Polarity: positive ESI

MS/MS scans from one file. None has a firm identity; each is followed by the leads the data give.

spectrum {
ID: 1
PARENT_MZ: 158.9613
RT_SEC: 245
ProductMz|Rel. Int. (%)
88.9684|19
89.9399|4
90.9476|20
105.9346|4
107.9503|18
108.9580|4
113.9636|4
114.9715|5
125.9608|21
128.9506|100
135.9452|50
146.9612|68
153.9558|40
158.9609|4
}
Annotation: Likely inorganic or metal-containing ion. Confidence 0.80.

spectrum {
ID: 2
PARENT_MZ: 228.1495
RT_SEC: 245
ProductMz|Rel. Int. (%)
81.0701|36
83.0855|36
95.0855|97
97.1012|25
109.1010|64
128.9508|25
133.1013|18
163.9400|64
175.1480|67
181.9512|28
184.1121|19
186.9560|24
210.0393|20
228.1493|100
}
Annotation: Tentative composition C14H18N3+. Confidence 0.76.

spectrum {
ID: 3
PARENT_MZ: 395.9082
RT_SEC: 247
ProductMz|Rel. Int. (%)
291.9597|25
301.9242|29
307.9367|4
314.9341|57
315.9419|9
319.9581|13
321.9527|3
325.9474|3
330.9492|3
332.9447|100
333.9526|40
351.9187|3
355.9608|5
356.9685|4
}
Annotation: Likely inorganic or metal-containing ion. Confidence 0.80.

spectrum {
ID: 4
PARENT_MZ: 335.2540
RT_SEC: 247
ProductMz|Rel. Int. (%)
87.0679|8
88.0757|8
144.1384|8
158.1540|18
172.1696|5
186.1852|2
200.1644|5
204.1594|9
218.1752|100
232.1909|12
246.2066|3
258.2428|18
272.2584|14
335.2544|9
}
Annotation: Fragment formulas: 258.2428 C15H32NO2+, 218.1752 C11H24NO3+, 158.1540 C9H20NO+. Tentative composition C16H35N2O5+. Confidence 0.64.

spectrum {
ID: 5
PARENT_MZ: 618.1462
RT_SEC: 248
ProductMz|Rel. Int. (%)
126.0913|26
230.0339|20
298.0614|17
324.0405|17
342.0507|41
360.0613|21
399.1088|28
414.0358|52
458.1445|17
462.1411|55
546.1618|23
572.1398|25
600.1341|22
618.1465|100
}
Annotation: Formula candidates: C20H34N3O15P2+ 0.23. Precursor loses H2O to 600.1341, CH2O2 to 572.1398. Small ions: 126.0913 C7H12NO+.

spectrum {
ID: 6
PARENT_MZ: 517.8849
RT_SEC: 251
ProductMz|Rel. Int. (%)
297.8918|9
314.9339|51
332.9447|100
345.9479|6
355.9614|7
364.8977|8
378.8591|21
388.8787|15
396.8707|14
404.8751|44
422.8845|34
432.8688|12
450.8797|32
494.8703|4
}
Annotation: Likely inorganic or metal-containing ion. Confidence 0.80.

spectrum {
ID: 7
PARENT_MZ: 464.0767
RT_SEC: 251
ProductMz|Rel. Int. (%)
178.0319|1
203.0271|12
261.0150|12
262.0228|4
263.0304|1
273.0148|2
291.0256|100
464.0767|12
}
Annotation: Formula candidates: C19H18N3O9S+ 0.20.

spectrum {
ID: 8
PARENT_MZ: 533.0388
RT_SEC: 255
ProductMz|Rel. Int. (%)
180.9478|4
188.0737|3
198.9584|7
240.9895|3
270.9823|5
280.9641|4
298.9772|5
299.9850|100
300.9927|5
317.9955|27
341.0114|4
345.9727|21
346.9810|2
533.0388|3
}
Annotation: Likely inorganic or metal-containing ion. Confidence 0.65.

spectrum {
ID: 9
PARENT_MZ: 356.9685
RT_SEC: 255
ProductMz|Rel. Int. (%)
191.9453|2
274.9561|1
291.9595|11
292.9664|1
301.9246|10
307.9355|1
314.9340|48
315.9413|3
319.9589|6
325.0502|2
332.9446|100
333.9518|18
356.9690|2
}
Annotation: Likely inorganic or metal-containing ion. Confidence 0.80.

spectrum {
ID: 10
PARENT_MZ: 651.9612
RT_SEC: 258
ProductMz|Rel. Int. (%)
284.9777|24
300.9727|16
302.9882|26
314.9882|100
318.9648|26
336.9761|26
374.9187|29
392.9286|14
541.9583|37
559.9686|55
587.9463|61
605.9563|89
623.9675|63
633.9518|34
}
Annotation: Likely inorganic or metal-containing ion. Confidence 0.80.

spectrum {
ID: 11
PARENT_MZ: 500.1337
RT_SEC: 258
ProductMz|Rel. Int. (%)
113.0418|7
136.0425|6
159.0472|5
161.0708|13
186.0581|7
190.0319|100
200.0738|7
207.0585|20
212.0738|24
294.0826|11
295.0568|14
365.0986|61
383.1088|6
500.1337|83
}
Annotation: Main product ions: 365.0986 C17H21N2O3S2+, 295.0568 C13H15N2O2S2+, 212.0738 C10H14NO2S+, 207.0585 C10H11N2OS+, 190.0319 C10H8NOS+, 161.0708 C9H9N2O+. Likely formula C21H29N3O5S3 ([M+H]+, ion C21H30N3O5S3+). Confidence 0.75.

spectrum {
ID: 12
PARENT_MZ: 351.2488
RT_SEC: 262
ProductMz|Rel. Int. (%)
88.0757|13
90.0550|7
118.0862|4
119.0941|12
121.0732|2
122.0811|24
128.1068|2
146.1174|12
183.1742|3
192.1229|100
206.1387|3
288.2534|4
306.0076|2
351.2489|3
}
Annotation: Tentative composition C16H35N2O6+. Confidence 0.51.

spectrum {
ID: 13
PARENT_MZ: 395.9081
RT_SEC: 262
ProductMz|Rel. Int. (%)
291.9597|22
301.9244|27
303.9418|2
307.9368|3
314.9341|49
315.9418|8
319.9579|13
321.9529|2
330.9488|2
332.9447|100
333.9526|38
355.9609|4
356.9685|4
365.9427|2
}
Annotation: Likely inorganic or metal-containing ion. Confidence 0.80.

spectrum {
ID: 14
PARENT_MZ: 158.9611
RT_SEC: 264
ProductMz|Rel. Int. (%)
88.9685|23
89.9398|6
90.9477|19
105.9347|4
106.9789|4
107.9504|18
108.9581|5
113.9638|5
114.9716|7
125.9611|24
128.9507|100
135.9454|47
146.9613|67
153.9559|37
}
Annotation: Likely inorganic or metal-containing ion. Confidence 0.80.

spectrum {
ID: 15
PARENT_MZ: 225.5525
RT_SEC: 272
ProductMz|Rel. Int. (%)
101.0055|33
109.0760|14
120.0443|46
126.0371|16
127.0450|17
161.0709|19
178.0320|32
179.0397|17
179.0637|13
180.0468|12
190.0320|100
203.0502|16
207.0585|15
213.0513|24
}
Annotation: Unassigned.
